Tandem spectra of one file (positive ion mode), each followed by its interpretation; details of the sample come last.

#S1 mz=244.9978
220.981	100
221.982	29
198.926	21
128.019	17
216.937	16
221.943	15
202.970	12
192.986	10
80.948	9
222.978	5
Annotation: Likely inorganic or metal-containing ion. Estimated probability 0.80. Observed at 0.2 min.

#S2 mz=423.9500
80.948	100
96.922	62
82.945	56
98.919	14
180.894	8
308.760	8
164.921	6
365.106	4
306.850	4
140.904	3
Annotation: Likely inorganic or metal-containing ion. Estimated probability 0.80. Observed at 0.3 min.

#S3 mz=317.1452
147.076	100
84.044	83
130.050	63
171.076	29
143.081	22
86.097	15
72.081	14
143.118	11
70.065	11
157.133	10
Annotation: [M+H]+ of C12H20N4O6; a weak lead is CC(=O)NC(CCC(N)=O)C(=O)NC(CCC(N)=O)C(=O)O or something close to it. Estimated probability 0.51. Observed at 0.4 min.
Assigned peaks: 70.065 C4H8N+; 72.081 C4H10N+; 84.044 C4H6NO+; 86.097 C5H12N+; 130.050 C5H8NO3+; 143.081 C6H11N2O2+; 143.118 C7H15N2O+; 147.076 C5H11N2O3+; 157.133 C8H17N2O+; 171.076 C7H11N2O3+
Candidates for C12H20N4O6 [M+H]+, with the chance of each: CC(=O)NC(CCC(N)=O)C(=O)NC(CCC(N)=O)C(=O)O: 51%; not listed: 49%

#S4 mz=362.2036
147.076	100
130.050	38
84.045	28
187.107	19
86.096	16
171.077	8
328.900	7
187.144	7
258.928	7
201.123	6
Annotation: Small ions: 147.076 C5H11N2O3+, 130.050 C5H8NO3+, 86.096 C5H12N+, 84.045 C4H6NO+. Observed at 0.4 min.

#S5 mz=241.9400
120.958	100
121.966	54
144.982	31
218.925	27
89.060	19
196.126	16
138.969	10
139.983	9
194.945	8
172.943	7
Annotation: Likely inorganic or metal-containing ion. Estimated probability 0.80. Observed at 0.6 min.

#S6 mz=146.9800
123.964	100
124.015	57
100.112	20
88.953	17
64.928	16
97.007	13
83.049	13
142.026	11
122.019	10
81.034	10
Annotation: No annotation. Observed at 1.4 min.

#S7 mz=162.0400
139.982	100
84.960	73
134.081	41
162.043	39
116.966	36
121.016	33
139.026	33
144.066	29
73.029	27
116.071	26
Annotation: Small ions: 73.029 C3H5O2+. Observed at 3.3 min.

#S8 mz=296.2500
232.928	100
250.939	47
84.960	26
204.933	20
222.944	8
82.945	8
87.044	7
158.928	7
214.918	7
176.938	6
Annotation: Likely inorganic or metal-containing ion. Estimated probability 0.80. Observed at 3.5 min.

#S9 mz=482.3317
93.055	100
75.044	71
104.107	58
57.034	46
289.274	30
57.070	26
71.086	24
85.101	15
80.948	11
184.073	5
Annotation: Ranked ion formulas (unconfirmed): C23H48NO9+ (88% of fragment height). Under C23H48NO9+: assigned ions: 289.274 C17H37O3+, 93.055 C3H9O3+, 85.101 C6H13+, 75.044 C3H7O2+, 71.086 C5H11+, 57.070 C4H9+, 57.034 C3H5O+. Observed at 4.4 min.

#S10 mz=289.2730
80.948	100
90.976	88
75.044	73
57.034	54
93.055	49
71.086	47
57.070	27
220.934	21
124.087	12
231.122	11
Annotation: The ion is C17H37O3+. This scan alone may not settle the call. Observed at 4.4 min.

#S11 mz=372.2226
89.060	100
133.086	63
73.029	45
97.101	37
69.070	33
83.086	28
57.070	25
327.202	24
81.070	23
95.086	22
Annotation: Likely formula C15H30O9 ([M+NH4]+, ion C15H34NO9+). This scan alone may not settle the call. Estimated probability 0.89. Observed at 4.6 min.
Assigned peaks: 57.070 C4H9+; 69.070 C5H9+; 73.029 C3H5O2+; 81.070 C6H9+; 83.086 C6H11+; 89.060 C4H9O2+; 95.086 C7H11+; 97.101 C7H13+; 133.086 C6H13O3+; 327.202 C14H31O8+
Candidates for C15H30O9 [M+NH4]+, with the chance of each: O=COCCOCCOCCOCCOCCOCCOCCO (in silico): 18%; O=C(O)CCOCCOCCOCCOCCOCCOCCO: 4%; not listed: 78%

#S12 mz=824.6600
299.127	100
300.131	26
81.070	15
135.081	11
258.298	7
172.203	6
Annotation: A weak lead: HexCer 42:2;O4, C48H91NO10, [M+H-H2O]+. Estimated probability 0.52. Observed at 6.5 min.
Assigned peaks: 81.070 C6H9+; 135.081 C9H11O+; 299.127 C18H19O4+

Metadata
Source given for the study: environmental samples
Acquired on: Q Exactive
Preparation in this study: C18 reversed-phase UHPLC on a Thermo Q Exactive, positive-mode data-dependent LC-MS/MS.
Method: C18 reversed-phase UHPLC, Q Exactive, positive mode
Title: EMP 500 Metabolomics
